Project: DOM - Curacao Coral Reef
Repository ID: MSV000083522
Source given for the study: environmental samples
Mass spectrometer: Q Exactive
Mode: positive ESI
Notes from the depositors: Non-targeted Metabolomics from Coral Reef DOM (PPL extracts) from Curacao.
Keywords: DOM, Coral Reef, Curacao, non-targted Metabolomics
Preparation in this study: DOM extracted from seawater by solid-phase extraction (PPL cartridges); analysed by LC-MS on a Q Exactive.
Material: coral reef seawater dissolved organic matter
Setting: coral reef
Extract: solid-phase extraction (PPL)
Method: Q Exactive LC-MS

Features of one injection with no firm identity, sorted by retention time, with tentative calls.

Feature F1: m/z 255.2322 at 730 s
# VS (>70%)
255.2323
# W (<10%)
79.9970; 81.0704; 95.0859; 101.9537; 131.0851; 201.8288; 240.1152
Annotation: Best ion formula, uncertain: C16H31O2+.

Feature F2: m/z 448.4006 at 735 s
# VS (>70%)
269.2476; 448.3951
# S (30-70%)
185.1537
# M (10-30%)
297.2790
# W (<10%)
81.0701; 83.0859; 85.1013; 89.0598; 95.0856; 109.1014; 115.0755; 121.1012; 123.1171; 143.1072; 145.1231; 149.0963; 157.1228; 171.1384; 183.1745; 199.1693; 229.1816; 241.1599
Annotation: Low-mass fragments fit 171.1384 C10H19O2+, 149.0963 C10H13O+, 109.1014 C8H13+, 95.0856 C7H11+, 89.0598 C4H9O2+, 81.0701 C6H9+. Formula candidates: C25H54NO5+, score 0.28. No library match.

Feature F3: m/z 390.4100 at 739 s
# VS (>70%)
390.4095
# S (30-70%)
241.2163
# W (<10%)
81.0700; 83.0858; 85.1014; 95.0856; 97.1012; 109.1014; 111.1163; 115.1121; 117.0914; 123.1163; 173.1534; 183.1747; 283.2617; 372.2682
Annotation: Low-mass fragments fit 173.1534 C10H21O2+, 115.1121 C7H15O+, 109.1014 C8H13+, 95.0856 C7H11+, 81.0700 C6H9+. Formula: undetermined. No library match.

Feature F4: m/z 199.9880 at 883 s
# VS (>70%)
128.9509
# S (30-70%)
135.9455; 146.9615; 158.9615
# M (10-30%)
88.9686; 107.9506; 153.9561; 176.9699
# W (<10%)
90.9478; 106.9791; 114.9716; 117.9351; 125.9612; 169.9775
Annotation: Likely inorganic or metal-containing ion. Confidence 0.80.
